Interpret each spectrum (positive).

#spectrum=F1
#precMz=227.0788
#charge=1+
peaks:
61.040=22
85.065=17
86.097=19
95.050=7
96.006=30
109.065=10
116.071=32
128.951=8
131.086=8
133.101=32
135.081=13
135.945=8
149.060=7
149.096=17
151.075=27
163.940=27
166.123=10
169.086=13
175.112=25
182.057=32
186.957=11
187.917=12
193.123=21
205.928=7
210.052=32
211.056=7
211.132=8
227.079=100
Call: Ion formula C11H12N2NaO2+; adduct and structure open. Confidence 0.98. RT = 1.1 min.
Annotated peaks: 85.065 = C5H9O+; 95.050 = C6H7O+; 96.006 = C2H3NNaO2+; 109.065 = C7H9O+; 116.071 = C5H10NO2+; 131.086 = C10H11+ (loss of CHN2NaO2); 135.081 = C9H11O+ (loss of C2HN2NaO); 149.060 = C9H9O2+ (loss of C2H3N2Na); 151.075 = C9H11O2+ (loss of C2HN2Na); 169.086 = C10H12NNa+•; 182.057 = C10H9NNaO+ (loss of CH3NO); 210.052 = C11H9NNaO2+ (loss of NH3); 227.079 = C11H12N2NaO2+ precursor

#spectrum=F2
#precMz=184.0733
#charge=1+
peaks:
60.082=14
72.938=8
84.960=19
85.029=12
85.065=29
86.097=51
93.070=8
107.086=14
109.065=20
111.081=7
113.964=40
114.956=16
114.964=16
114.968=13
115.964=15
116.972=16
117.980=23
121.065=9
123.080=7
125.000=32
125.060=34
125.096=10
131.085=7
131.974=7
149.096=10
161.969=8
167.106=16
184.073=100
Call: Tentative composition C5H15NO4P+. RT = 1.1 min

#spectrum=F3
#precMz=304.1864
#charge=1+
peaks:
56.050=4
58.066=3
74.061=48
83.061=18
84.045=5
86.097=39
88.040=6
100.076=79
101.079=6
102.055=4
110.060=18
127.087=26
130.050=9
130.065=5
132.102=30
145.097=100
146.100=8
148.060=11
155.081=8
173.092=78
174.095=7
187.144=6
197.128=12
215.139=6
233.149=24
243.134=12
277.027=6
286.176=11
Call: [M+H]+ of C13H25N3O5; a weak lead is Ala-Thr-Leu, CC(C)CC(NC(=O)C(NC(=O)C(C)N)C(C)O)C(=O)O or something close to it. Likely class: Polypeptides. Confidence 0.50. RT = 1.1 min.
Candidates for C13H25N3O5 [M+H]+, with the chance of each: Ala-Thr-Leu, CC(C)CC(NC(=O)C(NC(=O)C(C)N)C(C)O)C(=O)O (27%); Ala-Thr-Ile, CCC(C)C(NC(=O)C(NC(=O)C(C)N)C(C)O)C(=O)O (7%); something else (66%)
Annotated peaks: 74.061 = C3H8NO+; 83.061 = C4H7N2+; 84.045 = C4H6NO+; 86.097 = C5H12N+; 88.040 = C3H6NO2+; 100.076 = C5H10NO+; 102.055 = C4H8NO2+; 110.060 = C6H8NO+; 127.087 = C6H11N2O+; 130.050 = C5H8NO3+; 130.065 = C9H8N+; 132.102 = C6H14NO2+; 145.097 = C6H13N2O2+; 148.060 = C5H10NO4+; 155.081 = C7H11N2O2+; 173.092 = C7H13N2O3+; 187.144 = C9H19N2O2+; 197.128 = C10H17N2O2+; 215.139 = C10H19N2O3+ (loss of C3H7NO2); 233.149 = C10H21N2O4+ (loss of C3H5NO); 243.134 = C11H19N2O4+ (loss of C2H7NO); 286.176 = C13H24N3O4+ (loss of H2O)

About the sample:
Sample origin: Homo sapiens
Instrument: Q Exactive
Study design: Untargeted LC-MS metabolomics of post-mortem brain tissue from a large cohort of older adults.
This injection: material: brain tissue
Study: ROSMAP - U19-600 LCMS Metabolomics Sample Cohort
